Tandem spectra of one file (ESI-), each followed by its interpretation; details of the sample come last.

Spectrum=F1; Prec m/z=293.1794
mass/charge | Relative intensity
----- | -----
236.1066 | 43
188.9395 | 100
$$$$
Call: Ion formula C14H29O4S-; adduct and structure open. A better scan would help confirm this. Observed at 7.2 min.

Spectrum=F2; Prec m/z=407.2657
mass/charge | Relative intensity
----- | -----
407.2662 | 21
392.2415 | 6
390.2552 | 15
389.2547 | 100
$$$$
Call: Tentative composition C20H39O8-. A better scan would help confirm this. Observed at 8.5 min.
Peaks: m/z 407.2662 C20H39O8- precursor | m/z 389.2547 C20H37O7- loss of H2O

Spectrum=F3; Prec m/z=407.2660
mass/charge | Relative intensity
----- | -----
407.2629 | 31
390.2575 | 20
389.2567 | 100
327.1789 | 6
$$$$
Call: Tentative composition C20H39O8-. A better scan would help confirm this. Observed at 8.6 min.

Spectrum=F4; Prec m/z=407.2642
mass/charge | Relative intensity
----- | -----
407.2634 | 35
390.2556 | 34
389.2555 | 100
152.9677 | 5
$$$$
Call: Tentative composition C24H39O3S-. A better scan would help confirm this. Observed at 8.5 min.

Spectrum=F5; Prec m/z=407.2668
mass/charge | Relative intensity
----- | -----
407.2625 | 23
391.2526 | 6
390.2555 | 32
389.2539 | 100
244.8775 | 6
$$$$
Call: Tentative composition C20H39O8-. A better scan would help confirm this. Observed at 8.2 min.
Peaks: m/z 407.2625 C20H39O8- precursor | m/z 389.2539 C20H37O7- loss of H2O

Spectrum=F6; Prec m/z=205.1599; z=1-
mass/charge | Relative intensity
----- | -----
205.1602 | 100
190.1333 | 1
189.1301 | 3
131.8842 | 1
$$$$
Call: Ion formula C14H21O-; adduct and structure open. A better scan would help confirm this. Observed at 8.3 min.

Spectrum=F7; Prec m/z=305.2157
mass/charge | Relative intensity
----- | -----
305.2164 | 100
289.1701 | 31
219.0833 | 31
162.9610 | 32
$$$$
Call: Tentative composition C16H33O3S-. This ion alone may not settle the call. Observed at 7.0 min.

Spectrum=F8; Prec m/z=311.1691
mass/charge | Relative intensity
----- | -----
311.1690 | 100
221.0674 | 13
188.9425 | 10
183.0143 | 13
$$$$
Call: Ion formula C17H27O3S-; adduct and structure open. A better scan would help confirm this. Observed at 6.9 min.

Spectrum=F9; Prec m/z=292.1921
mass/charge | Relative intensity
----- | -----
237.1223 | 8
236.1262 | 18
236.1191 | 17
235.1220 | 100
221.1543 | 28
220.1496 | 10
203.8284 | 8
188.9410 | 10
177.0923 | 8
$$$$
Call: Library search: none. Formula candidates: C17H26NO3-, score 0.82. The first would be C17H27NO3 as [M-H]-. If C17H26NO3-: fragment formulas: 221.1543 C14H21O2-, 177.0923 C11H13O2-. Observed at 6.3 min.

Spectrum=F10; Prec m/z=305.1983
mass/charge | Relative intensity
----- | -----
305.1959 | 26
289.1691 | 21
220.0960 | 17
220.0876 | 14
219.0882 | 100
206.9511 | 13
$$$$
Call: Tentative composition C15H29O6-. A better scan would help confirm this. Observed at 8.4 min.
Peaks: m/z 305.1959 C15H29O6- precursor | m/z 219.0882 C9H15O6- loss of C6H14

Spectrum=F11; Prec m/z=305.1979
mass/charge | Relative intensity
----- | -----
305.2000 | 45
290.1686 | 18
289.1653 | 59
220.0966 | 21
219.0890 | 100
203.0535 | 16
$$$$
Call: Tentative composition C15H29O6-. A better scan would help confirm this. Observed at 8.6 min.

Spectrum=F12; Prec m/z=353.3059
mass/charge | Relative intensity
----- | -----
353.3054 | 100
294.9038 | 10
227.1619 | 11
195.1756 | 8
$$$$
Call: Ion formula C22H41O3-; adduct and structure open. A better scan would help confirm this. Observed at 8.6 min.

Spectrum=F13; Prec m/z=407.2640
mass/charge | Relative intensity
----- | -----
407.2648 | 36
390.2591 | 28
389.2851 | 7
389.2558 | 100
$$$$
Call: Tentative composition C20H39O8-. A better scan would help confirm this. Observed at 8.4 min.
Peaks: m/z 407.2648 C20H39O8- precursor | m/z 389.2558 C20H37O7- loss of H2O

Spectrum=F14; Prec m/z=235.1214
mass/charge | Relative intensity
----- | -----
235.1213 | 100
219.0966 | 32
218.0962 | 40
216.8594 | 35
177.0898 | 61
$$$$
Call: Tentative composition C11H15N4O2-. A better scan would help confirm this. Observed at 6.2 min.

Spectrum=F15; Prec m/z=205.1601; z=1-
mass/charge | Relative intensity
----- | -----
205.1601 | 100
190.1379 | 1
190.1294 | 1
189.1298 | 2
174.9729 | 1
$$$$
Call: Ion formula C14H21O-; adduct and structure open. A better scan would help confirm this. Observed at 8.3 min.

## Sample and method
Acquired on: Bruker timsTOF
Run type: blank
Data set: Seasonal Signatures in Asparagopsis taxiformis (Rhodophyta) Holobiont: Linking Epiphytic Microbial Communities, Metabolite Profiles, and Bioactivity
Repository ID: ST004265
